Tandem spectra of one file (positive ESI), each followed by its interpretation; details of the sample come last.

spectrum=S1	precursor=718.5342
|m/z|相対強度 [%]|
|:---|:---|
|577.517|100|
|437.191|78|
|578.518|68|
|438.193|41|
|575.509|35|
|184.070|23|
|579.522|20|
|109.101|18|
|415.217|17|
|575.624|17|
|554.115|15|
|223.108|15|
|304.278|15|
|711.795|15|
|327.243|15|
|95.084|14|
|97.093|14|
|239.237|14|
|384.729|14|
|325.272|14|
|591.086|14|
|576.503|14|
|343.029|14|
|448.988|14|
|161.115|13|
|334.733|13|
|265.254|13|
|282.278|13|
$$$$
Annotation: Best ion formula, uncertain: C39H77NO8P+. It comes off at 359 s.

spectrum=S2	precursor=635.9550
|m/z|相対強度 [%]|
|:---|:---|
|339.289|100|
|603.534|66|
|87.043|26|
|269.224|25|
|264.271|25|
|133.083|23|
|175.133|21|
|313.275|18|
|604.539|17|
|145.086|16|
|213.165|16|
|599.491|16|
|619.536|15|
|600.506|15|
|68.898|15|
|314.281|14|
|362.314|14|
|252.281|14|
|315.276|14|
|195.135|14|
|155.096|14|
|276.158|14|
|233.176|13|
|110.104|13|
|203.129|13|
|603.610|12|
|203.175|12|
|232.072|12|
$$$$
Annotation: Low-mass fragments fit 87.043 C4H7O2+. It comes off at 559 s.

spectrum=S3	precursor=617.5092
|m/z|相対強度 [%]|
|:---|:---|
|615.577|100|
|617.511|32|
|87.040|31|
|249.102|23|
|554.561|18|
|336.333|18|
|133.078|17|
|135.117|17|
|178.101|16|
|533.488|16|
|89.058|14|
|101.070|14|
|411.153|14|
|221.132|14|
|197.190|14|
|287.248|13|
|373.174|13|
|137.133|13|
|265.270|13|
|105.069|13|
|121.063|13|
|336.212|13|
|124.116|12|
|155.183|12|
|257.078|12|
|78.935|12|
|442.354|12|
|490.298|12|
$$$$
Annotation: Low-mass fragments fit 137.133 C10H17+, 135.117 C10H15+, 101.070 C4H9N2O+, 89.058 C4H9O2+. It comes off at 610 s.

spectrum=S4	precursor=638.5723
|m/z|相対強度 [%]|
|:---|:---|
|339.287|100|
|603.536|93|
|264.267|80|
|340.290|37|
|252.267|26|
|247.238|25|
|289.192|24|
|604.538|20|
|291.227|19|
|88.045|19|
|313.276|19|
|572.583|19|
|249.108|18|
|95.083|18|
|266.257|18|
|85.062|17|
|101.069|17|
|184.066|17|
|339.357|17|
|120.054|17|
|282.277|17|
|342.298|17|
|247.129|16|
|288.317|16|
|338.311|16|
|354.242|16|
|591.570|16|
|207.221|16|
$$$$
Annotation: Best ion formula, uncertain: C39H76NO5+. It comes off at 579 s.

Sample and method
Species named by the depositors: Homo sapiens
Mass spectrometer: maXis
Preparation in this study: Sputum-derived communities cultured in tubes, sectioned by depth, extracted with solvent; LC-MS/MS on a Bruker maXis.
Material: sputum culture section
Treatment: untreated
Title: 3D WinCF Tubes
MassIVE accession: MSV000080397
